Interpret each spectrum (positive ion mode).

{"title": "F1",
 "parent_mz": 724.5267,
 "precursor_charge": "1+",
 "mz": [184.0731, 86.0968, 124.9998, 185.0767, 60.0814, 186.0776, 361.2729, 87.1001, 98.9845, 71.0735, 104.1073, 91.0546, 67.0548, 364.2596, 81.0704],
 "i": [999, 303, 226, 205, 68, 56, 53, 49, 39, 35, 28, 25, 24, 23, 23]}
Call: Best ion formula, uncertain: C41H75NO7P+. (p = 0.69). Eluted at 3.6 min.
Fragment ions: 60.0814 = C3H10N+; 86.0968 = C5H12N+; 124.9998 = C2H6O4P+; 184.0731 = C5H15NO4P+; 361.2729 = C23H37O3+

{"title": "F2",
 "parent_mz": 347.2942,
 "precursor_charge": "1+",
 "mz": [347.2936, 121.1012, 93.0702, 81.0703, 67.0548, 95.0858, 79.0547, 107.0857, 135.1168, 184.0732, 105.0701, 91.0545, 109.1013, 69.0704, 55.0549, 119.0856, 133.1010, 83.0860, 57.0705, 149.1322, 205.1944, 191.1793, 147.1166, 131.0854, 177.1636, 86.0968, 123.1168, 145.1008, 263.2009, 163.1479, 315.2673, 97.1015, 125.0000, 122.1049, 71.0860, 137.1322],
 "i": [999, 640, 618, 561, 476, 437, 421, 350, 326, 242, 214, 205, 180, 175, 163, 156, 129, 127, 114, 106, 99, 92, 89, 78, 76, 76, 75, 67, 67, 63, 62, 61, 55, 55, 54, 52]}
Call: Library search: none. No confident formula. Fragments with one fitting formula: 163.1479 C12H19+, 149.1322 C11H17+, 147.1166 C11H15+, 145.1008 C11H13+, 137.1322 C10H17+, 135.1168 C10H15+, 133.1010 C10H13+, 131.0854 C10H11+, 123.1168 C9H15+, 121.1012 C9H13+, 119.0856 C9H11+, 109.1013 C8H13+, 107.0857 C8H11+, 105.0701 C8H9+, 97.1015 C7H13+, 95.0858 C7H11+, 93.0702 C7H9+, 91.0545 C7H7+, 86.0968 C5H12N+, 83.0860 C6H11+, 81.0703 C6H9+, 79.0547 C6H7+, 71.0860 C5H11+, 69.0704 C5H9+, 67.0548 C5H7+, 57.0705 C4H9+, 55.0549 C4H7+. Eluted at 3.6 min.

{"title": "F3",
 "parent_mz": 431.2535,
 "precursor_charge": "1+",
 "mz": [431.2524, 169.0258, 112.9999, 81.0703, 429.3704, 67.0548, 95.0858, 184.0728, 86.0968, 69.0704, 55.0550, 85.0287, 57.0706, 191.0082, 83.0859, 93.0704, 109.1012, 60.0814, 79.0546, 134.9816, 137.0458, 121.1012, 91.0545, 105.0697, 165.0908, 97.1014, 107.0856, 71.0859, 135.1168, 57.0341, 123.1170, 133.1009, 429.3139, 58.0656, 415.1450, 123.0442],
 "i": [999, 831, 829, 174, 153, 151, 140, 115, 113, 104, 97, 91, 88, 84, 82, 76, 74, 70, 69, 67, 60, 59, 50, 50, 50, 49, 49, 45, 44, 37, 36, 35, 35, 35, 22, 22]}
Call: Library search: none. No confident formula. Fragments with one fitting formula: 135.1168 C10H15+, 121.1012 C9H13+, 109.1012 C8H13+, 107.0856 C8H11+, 105.0697 C8H9+, 97.1014 C7H13+, 95.0858 C7H11+, 93.0704 C7H9+, 91.0545 C7H7+, 86.0968 C5H12N+, 85.0287 C4H5O2+, 83.0859 C6H11+, 81.0703 C6H9+, 79.0546 C6H7+, 71.0859 C5H11+, 69.0704 C5H9+, 67.0548 C5H7+, 60.0814 C3H10N+, 57.0706 C4H9+, 55.0550 C4H7+. Eluted at 3.6 min.

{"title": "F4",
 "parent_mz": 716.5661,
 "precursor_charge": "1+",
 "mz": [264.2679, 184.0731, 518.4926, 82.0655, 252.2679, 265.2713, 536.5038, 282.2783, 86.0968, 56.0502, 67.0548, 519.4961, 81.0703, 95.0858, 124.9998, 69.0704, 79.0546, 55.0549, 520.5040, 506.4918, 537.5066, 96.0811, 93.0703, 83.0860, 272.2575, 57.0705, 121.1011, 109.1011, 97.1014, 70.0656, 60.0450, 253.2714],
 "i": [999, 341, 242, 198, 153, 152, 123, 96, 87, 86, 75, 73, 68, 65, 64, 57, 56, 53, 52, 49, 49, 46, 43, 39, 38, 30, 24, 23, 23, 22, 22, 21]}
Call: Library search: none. No confident formula. Mass differences fit C6H12O6 to 536.5038. Fragments with one fitting formula: 95.0858 C7H11+, 86.0968 C5H12N+, 82.0655 C5H8N+, 81.0703 C6H9+, 79.0546 C6H7+, 69.0704 C5H9+, 67.0548 C5H7+, 56.0502 C3H6N+, 55.0549 C4H7+. Eluted at 3.6 min.

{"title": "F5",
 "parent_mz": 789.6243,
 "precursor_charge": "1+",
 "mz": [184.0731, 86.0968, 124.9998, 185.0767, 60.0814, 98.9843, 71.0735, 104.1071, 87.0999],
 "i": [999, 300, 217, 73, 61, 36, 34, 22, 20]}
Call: Tentatively the lipid PC 36:1 (C44H86NO8P, [M+H]+). The selected precursor is its M+1 isotope peak. (p = 0.53). Eluted at 3.7 min.

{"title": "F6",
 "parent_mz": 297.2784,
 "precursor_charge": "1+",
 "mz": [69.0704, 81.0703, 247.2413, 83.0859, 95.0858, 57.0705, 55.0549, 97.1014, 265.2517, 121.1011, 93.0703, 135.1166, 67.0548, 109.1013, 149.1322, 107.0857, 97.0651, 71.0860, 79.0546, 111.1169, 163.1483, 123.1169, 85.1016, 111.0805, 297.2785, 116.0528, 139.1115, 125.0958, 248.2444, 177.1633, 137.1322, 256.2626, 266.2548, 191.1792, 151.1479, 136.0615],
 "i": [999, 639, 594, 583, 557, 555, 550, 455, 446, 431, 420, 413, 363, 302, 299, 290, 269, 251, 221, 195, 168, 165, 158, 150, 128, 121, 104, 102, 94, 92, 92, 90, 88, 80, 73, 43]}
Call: Tentatively the lipid FA 18:1 methyl ester (C19H36O2, [M+H]+). (p = 0.65). Eluted at 3.7 min.
Fragment ions: 55.0549 = C4H7+; 57.0705 = C4H9+; 67.0548 = C5H7+; 69.0704 = C5H9+; 71.0860 = C5H11+; 79.0546 = C6H7+; 81.0703 = C6H9+; 83.0859 = C6H11+; 85.1016 = C6H13+; 93.0703 = C7H9+; 95.0858 = C7H11+; 97.0651 = C6H9O+; 97.1014 = C7H13+; 107.0857 = C8H11+; 109.1013 = C8H13+; 111.0805 = C7H11O+; 111.1169 = C8H15+; 121.1011 = C9H13+; 123.1169 = C9H15+; 125.0958 = C8H13O+; 135.1166 = C10H15+; 137.1322 = C10H17+; 139.1115 = C9H15O+; 149.1322 = C11H17+; 151.1479 = C11H19+; 163.1483 = C12H19+; 247.2413 = C18H31+ loss of CH6O2; 265.2517 = C18H33O+ loss of CH4O; 297.2785 = precursor

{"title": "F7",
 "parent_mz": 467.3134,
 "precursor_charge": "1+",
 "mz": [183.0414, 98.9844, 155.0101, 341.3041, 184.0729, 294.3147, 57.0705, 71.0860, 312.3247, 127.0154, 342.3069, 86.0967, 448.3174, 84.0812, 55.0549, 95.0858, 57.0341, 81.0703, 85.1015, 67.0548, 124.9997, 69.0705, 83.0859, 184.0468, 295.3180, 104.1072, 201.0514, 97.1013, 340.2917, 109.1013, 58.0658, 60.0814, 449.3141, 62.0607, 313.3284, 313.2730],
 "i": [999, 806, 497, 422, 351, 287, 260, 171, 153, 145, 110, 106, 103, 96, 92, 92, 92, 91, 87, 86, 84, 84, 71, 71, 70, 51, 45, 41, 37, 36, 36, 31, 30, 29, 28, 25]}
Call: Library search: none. No confident formula. Fragments with one fitting formula: 104.1072 C5H14NO+, 95.0858 C7H11+, 86.0967 C5H12N+, 85.1015 C6H13+, 84.0812 C5H10N+, 83.0859 C6H11+, 81.0703 C6H9+, 71.0860 C5H11+, 69.0705 C5H9+, 67.0548 C5H7+, 57.0705 C4H9+, 57.0341 C3H5O+, 55.0549 C4H7+. Eluted at 3.7 min.

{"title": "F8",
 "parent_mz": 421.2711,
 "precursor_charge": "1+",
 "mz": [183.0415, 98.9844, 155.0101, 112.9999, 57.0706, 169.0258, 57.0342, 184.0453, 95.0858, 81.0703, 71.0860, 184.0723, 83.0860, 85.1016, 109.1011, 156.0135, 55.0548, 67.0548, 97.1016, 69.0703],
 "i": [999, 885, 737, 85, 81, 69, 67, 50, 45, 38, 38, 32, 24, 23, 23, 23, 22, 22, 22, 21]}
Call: Best ion formula, uncertain: C21H42O6P+. (p = 0.58). Eluted at 3.7 min.
Fragment ions: 57.0342 = C3H5O+; 57.0706 = C4H9+; 95.0858 = C7H11+; 98.9844 = H4O4P+; 112.9999 = CH6O4P+; 155.0101 = C3H8O5P+; 169.0258 = C4H10O5P+; 183.0415 = C5H12O5P+

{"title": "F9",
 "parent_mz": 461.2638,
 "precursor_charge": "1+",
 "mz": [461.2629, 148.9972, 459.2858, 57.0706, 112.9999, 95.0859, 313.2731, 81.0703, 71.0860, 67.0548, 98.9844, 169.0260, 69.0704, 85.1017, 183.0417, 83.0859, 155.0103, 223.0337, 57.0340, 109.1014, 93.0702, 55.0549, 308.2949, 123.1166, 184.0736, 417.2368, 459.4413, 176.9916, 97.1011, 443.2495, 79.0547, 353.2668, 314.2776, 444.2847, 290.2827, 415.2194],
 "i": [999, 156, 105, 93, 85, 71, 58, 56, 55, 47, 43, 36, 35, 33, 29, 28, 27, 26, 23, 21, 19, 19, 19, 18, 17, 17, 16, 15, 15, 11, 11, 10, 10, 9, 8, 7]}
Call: Likely formula C21H43O7P ([M+Na]+, ion C21H43NaO7P+). Class: Glycerophospholipids. (p = 0.94). Eluted at 3.7 min.
Candidates for C21H43O7P [M+Na]+, with the chance of each: CCCCCCCCCCCCCCCC(=O)OCC(O)COP(=O)(OC)OC (0.30); CCCCCCCCCCCCCCCC(=O)OCC(O)COP(=O)(O)OCC (0.24); other (0.46)
Fragment ions: 55.0549 = C4H7+; 57.0340 = C3H5O+; 57.0706 = C4H9+; 67.0548 = C5H7+; 69.0704 = C5H9+; 71.0860 = C5H11+; 79.0547 = C6H7+; 81.0703 = C6H9+; 83.0859 = C6H11+; 85.1017 = C6H13+; 93.0702 = C7H9+; 95.0859 = C7H11+; 97.1011 = C7H13+; 109.1014 = C8H13+; 123.1166 = C9H15+; 148.9972 = C2H7NaO4P+; 184.0736 = C9H12O4+•; 223.0337 = C5H13NaO6P+; 313.2731 = C19H37O3+; 353.2668 = C19H38NaO4+; 417.2368 = C19H39NaO6P+ loss of C2H4O; 461.2629 = precursor

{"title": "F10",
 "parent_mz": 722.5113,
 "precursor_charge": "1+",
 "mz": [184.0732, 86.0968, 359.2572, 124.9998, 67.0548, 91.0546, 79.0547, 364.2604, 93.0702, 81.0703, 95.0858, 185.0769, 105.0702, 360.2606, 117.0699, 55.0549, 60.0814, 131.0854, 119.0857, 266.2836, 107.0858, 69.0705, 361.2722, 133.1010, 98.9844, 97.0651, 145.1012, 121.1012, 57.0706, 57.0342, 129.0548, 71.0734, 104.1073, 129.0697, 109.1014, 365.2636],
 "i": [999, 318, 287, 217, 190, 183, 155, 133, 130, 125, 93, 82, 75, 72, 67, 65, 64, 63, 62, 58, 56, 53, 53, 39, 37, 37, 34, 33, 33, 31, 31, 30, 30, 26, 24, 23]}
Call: Best ion formula, uncertain: C41H73NO7P+. Class: Glycerophospholipids. (p = 0.87). Eluted at 3.7 min.
Fragment ions: 55.0549 = C4H7+; 60.0814 = C3H10N+; 67.0548 = C5H7+; 69.0705 = C5H9+; 79.0547 = C6H7+; 81.0703 = C6H9+; 86.0968 = C5H12N+; 91.0546 = C7H7+; 93.0702 = C7H9+; 95.0858 = C7H11+; 105.0702 = C8H9+; 107.0858 = C8H11+; 117.0699 = C9H9+; 119.0857 = C9H11+; 124.9998 = C2H6O4P+; 131.0854 = C10H11+; 184.0732 = C5H15NO4P+; 266.2836 = C18H36N+; 359.2572 = C23H35O3+; 364.2604 = C18H39NO4P+

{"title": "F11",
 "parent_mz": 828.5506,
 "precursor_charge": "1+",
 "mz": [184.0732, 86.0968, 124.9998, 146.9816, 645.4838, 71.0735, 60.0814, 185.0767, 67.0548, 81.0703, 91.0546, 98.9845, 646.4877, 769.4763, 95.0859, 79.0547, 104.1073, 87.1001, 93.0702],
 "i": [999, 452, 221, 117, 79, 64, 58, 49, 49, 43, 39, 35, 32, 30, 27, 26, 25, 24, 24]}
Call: Best ion formula, uncertain: C46H80NNaO8P+. Class: Glycerophospholipids. (p = 0.85). Eluted at 3.7 min.
Fragment ions: 60.0814 = C3H10N+; 67.0548 = C5H7+; 81.0703 = C6H9+; 86.0968 = C5H12N+; 146.9816 = C2H5NaO4P+

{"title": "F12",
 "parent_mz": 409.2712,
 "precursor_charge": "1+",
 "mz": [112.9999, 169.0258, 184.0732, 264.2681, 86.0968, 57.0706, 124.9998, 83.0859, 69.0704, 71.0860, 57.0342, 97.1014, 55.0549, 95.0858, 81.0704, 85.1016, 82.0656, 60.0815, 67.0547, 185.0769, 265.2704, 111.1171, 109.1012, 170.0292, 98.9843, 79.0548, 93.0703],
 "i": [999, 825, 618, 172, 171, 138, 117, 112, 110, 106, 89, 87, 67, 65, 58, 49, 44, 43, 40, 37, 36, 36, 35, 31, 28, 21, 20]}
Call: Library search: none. No confident formula. Fragments with one fitting formula: 97.1014 C7H13+, 95.0858 C7H11+, 86.0968 C5H12N+, 83.0859 C6H11+, 81.0704 C6H9+, 71.0860 C5H11+, 69.0704 C5H9+, 57.0706 C4H9+, 57.0342 C3H5O+, 55.0549 C4H7+. Eluted at 3.7 min.

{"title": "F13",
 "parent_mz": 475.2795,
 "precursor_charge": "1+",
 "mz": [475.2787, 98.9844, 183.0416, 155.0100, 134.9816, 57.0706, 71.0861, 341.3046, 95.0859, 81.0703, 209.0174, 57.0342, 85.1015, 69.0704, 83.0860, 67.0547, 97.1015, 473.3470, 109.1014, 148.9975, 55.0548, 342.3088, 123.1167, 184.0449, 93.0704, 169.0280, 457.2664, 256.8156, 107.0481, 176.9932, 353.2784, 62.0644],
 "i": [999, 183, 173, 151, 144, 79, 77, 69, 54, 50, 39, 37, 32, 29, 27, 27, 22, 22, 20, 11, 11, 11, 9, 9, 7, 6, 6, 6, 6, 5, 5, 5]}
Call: [M+Na]+ of C22H45O7P; a weak lead is CCCCCCCCCCCCCCCCCC(=O)OCC(O)COP(=O)(O)OC or something close to it. Class: Glycerophospholipids. (p = 0.59). Eluted at 3.7 min.
Candidates for C22H45O7P [M+Na]+, with the chance of each: CCCCCCCCCCCCCCCCCC(=O)OCC(O)COP(=O)(O)OC (0.59); CCCCCCCCCCCCCCCCCC(=O)OC(CO)COP(=O)(O)OC (in silico) (0.04); other (0.37)
Fragment ions: 55.0548 = C4H7+; 57.0342 = C3H5O+; 57.0706 = C4H9+; 67.0547 = C5H7+; 69.0704 = C5H9+; 71.0861 = C5H11+; 81.0703 = C6H9+; 83.0860 = C6H11+; 85.1015 = C6H13+; 95.0859 = C7H11+; 97.1015 = C7H13+; 109.1014 = C8H13+; 123.1167 = C9H15+; 134.9816 = CH5NaO4P+; 148.9975 = C2H7NaO4P+; 341.3046 = C21H41O3+; 475.2787 = precursor

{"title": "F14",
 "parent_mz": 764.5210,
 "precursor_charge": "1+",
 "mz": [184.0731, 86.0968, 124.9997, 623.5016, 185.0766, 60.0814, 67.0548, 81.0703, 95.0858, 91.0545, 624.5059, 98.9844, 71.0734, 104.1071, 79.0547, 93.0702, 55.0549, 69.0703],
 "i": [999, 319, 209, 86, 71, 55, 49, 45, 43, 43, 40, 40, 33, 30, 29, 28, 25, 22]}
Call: Best ion formula, uncertain: C43H75NO8P+. Class: Glycerophospholipids. (p = 0.76). Eluted at 3.8 min.
Fragment ions: 60.0814 = C3H10N+; 67.0548 = C5H7+; 81.0703 = C6H9+; 86.0968 = C5H12N+; 91.0545 = C7H7+; 95.0858 = C7H11+; 98.9844 = H4O4P+; 124.9997 = C2H6O4P+; 184.0731 = C5H15NO4P+

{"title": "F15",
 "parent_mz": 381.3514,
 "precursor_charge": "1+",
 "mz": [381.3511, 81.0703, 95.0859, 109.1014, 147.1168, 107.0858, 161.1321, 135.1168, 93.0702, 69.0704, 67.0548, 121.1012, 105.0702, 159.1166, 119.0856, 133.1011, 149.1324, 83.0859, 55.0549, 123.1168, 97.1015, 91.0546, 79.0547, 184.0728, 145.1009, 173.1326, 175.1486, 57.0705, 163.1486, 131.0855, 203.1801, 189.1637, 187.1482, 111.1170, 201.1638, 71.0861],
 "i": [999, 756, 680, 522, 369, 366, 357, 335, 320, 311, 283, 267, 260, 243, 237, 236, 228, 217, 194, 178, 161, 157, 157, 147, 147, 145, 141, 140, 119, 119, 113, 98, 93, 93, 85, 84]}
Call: Likely formula C28H46O ([M+H-H2O]+, ion C28H45+). Class: Steroids and steroid derivatives. (p = 0.72). Eluted at 3.8 min.
Candidates for C28H46O [M+H-H2O]+, with the chance of each: 24-Methylenecholesterol, C=C(CCC(C)C1CCC2C3CC=C4CC(O)CCC4(C)C3CCC12C)C(C)C (0.12); other (0.88)
Fragment ions: 55.0549 = C4H7+; 57.0705 = C4H9+; 67.0548 = C5H7+; 69.0704 = C5H9+; 71.0861 = C5H11+; 79.0547 = C6H7+; 81.0703 = C6H9+; 83.0859 = C6H11+; 91.0546 = C7H7+; 93.0702 = C7H9+; 95.0859 = C7H11+; 97.1015 = C7H13+; 105.0702 = C8H9+; 107.0858 = C8H11+; 109.1014 = C8H13+; 111.1170 = C8H15+; 119.0856 = C9H11+; 121.1012 = C9H13+; 123.1168 = C9H15+; 131.0855 = C10H11+; 133.1011 = C10H13+; 135.1168 = C10H15+; 145.1009 = C11H13+; 147.1168 = C11H15+; 149.1324 = C11H17+; 159.1166 = C12H15+; 161.1321 = C12H17+; 163.1486 = C12H19+; 173.1326 = C13H17+; 175.1486 = C13H19+; 187.1482 = C14H19+; 189.1637 = C14H21+; 201.1638 = C15H21+; 203.1801 = C15H23+; 381.3511 = precursor

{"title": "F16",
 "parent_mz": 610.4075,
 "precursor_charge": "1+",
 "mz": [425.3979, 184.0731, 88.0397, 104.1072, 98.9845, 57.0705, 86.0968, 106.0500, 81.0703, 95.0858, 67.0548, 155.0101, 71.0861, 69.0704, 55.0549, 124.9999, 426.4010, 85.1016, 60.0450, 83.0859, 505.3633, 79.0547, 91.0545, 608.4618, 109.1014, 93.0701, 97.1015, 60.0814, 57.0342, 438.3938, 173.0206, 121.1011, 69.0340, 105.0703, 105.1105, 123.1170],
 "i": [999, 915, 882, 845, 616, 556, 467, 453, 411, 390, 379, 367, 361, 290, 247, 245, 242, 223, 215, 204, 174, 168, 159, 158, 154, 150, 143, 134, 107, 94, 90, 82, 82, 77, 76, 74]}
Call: Probably LPS 24:0, C30H60NO9P, as [M+H]+. (p = 0.90). Eluted at 3.8 min.
Fragment ions: 55.0549 = C4H7+; 57.0342 = C3H5O+; 57.0705 = C4H9+; 60.0450 = C2H6NO+; 60.0814 = C3H10N+; 67.0548 = C5H7+; 69.0340 = C4H5O+; 69.0704 = C5H9+; 71.0861 = C5H11+; 79.0547 = C6H7+; 81.0703 = C6H9+; 83.0859 = C6H11+; 85.1016 = C6H13+; 86.0968 = C5H12N+; 88.0397 = C3H6NO2+; 91.0545 = C7H7+; 93.0701 = C7H9+; 95.0858 = C7H11+; 97.1015 = C7H13+; 98.9845 = H4O4P+; 104.1072 = C5H14NO+; 105.0703 = C8H9+; 106.0500 = C3H8NO3+; 109.1014 = C8H13+; 121.1011 = C9H13+; 123.1170 = C9H15+; 124.9999 = C2H6O4P+; 155.0101 = C3H8O5P+; 173.0206 = C3H10O6P+; 184.0731 = C5H15NO4P+; 425.3979 = C27H53O3+; 438.3938 = C27H52NO3+

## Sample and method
Sample origin: Mus musculus
MS platform: Q Exactive Plus
Preparation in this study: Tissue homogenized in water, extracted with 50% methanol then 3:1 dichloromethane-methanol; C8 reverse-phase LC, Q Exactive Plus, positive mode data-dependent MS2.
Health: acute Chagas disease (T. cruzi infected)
Material: large intestine tissue
Intestine segment position: B
Treatment: carnitine
Time: 10 days of treatment
Data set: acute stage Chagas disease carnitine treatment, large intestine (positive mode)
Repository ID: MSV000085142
